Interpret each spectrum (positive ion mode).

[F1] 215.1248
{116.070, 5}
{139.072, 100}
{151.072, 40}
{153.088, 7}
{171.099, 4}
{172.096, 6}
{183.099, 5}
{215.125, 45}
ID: [M+H]+ of C7H14N6O2; best candidate, uncertain: 2-N,4-N-bis(methoxymethyl)-1,3,5-triazine-2,4,6-triamine, COCNc1nc(N)nc(NCOC)n1. Class: Triazines. RT = 0.5 min.
Ranked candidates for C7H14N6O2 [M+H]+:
2-N,4-N-bis(methoxymethyl)-1,3,5-triazine-2,4,6-triamine, COCNc1nc(N)nc(NCOC)n1 (67%)
2-N,2-N-bis(methoxymethyl)-1,3,5-triazine-2,4,6-triamine, COCN(COC)c1nc(N)nc(N)n1 (10%)
none of these (23%)
Fragment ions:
183.099 = C6H11N6O+ (loss of CH4O)
215.125 = C7H15N6O2+ precursor

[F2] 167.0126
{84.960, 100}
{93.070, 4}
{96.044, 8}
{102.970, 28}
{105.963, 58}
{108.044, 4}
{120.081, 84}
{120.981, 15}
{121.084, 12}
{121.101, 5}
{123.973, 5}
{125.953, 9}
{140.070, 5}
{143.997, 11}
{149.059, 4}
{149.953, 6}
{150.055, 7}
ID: Likely inorganic or metal-containing ion. A better scan would help confirm this. RT = 0.6 min

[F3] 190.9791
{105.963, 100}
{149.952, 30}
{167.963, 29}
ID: Likely inorganic or metal-containing ion. RT = 0.5 min

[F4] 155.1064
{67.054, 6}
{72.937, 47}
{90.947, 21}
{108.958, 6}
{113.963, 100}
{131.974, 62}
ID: Composition C9H15O2+; not identified further. A better scan would help confirm this. Much of the strong signal is not assigned to this ion. RT = 0.2 min

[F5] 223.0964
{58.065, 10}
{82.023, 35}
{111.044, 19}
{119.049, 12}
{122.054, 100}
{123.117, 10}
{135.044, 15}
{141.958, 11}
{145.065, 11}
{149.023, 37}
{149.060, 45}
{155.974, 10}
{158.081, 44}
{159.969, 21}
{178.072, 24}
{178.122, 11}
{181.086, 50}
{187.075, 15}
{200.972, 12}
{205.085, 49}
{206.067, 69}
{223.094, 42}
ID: Composition C12H15O4+; not identified further. A better scan would help confirm this. RT = 0.5 min

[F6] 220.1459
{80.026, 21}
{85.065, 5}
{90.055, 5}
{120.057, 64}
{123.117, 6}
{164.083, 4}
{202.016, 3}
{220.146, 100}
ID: Ion C11H23ClNO+, likely [M+H]+ of C11H22ClNO; structure open. Class: Piperidines. RT = 0.5 min.
Ranked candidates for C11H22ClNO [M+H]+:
CC1(C)CC(O)CC(C)(C)N1CCCl (in silico) (18%)
none of these (82%)
Fragment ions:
80.026 = C2H7ClN+
85.065 = C5H9O+
120.057 = C5H11ClN+
123.117 = C9H15+ (loss of C2H8ClNO)
164.083 = C7H15ClNO+ (loss of C4H8)
220.146 = C11H23ClNO+ precursor

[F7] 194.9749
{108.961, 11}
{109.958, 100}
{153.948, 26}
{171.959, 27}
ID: Likely inorganic or metal-containing ion. RT = 0.3 min

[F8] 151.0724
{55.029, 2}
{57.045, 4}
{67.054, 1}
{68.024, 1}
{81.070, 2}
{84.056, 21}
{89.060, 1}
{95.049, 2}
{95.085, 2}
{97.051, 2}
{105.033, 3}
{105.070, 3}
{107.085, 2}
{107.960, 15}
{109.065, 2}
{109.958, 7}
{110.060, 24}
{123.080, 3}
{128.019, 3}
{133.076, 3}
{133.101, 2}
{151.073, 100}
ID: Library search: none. No confident formula. Fragments with one fitting formula: 110.060 C6H8NO+, 109.065 C7H9O+, 97.051 C3H5N4+, 95.085 C7H11+, 95.049 C6H7O+, 89.060 C4H9O2+, 84.056 C3H6N3+, 81.070 C6H9+, 68.024 C2H2N3+, 67.054 C5H7+, 57.045 C2H5N2+. RT = 0.6 min

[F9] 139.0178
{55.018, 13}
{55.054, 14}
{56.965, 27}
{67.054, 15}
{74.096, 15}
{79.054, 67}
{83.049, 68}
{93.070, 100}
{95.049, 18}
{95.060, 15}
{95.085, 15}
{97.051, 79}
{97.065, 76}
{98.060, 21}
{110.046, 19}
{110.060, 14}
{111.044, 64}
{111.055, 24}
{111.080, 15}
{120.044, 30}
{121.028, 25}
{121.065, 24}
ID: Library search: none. No confident formula. Fragments with one fitting formula: 55.054 C4H7+. RT = 0.5 min

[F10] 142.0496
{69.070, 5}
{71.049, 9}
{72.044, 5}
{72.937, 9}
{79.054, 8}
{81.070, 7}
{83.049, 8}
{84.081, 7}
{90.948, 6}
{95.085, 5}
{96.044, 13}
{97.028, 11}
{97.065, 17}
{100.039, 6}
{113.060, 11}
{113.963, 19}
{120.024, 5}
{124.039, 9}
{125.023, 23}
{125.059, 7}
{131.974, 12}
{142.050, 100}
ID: Composition C6H8NO3+; not identified further. A better scan would help confirm this. RT = 0.4 min

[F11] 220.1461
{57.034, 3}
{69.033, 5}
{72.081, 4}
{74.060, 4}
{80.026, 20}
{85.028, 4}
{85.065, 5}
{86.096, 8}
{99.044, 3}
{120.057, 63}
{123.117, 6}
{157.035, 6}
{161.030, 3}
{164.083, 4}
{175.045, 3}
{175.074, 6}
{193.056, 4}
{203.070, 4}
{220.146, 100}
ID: Ion C11H23ClNO+, likely [M+H]+ of C11H22ClNO; structure open. RT = 0.3 min.
Ranked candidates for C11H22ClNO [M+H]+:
CC1(C)CC(O)CC(C)(C)N1CCCl (in silico) (16%)
none of these (84%)
Fragment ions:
57.034 = C3H5O+
69.033 = C4H5O+
72.081 = C4H10N+
74.060 = C3H8NO+
80.026 = C2H7ClN+
85.065 = C5H9O+
86.096 = C5H12N+
120.057 = C5H11ClN+
123.117 = C9H15+ (loss of C2H8ClNO)
164.083 = C7H15ClNO+ (loss of C4H8)
220.146 = C11H23ClNO+ precursor

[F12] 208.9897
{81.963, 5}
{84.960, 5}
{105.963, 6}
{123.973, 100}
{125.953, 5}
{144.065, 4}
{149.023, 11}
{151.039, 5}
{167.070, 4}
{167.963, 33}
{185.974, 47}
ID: Likely calcium adduct ion: CaC3H9N2O4S+. RT = 0.4 min

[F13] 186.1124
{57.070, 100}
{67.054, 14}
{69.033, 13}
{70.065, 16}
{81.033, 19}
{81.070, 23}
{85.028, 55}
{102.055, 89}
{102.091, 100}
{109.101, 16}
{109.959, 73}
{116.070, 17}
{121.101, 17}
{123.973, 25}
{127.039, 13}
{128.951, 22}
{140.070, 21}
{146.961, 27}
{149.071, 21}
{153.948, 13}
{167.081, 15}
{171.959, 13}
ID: Ion C9H16NO3+, likely [M+H]+ of C9H15NO3; structure open. RT = 0.4 min.
Ranked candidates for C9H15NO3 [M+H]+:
CC(=O)CC(=O)NC(=O)CC(C)C (in silico) (7%)
2-methyl-N-(3-oxobutanoyl)butanamide, CCC(C)C(=O)NC(=O)CC(C)=O (6%)
N-(3-oxobutanoyl)pentanamide, CCCCC(=O)NC(=O)CC(C)=O (4%)
none of these (83%)
Fragment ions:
57.070 = C4H9+
67.054 = C5H7+
69.033 = C4H5O+
70.065 = C4H8N+
81.033 = C5H5O+
81.070 = C6H9+
85.028 = C4H5O2+
102.055 = C4H8NO2+ (loss of C5H8O)
102.091 = C5H12NO+ (loss of C4H4O2)
109.101 = C8H13+ (loss of CH3NO3)
116.070 = C5H10NO2+ (loss of C4H6O)
127.039 = C6H7O3+ (loss of C3H9N)
140.070 = C7H10NO2+ (loss of C2H6O)

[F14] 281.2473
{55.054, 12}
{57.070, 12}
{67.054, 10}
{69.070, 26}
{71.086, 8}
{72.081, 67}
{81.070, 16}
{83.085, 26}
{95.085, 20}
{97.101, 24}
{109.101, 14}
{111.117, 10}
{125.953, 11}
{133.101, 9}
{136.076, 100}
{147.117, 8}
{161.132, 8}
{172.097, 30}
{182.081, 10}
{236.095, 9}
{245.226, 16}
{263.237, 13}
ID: Composition C18H33O2+; not identified further. Much of the strong signal is not assigned to this ion. RT = 0.6 min

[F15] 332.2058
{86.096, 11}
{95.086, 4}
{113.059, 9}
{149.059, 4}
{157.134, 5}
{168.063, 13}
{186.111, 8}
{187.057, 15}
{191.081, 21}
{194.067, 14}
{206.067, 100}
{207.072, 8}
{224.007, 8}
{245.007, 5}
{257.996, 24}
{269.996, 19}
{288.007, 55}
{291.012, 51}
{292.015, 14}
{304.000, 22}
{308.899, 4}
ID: Best ion formula, uncertain: C16H30NO6+. A better scan would help confirm this. RT = 0.6 min

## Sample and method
Organism or sample type: Alternaria
MS platform: Q Exactive
Study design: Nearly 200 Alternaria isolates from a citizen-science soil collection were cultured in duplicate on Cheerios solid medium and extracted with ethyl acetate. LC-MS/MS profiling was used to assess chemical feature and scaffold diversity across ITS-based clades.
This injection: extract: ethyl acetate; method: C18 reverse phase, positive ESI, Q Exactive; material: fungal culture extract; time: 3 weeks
Study: Chemical and Genetic Fungal Diversity
Tags: LCMS, ALTERNARIA
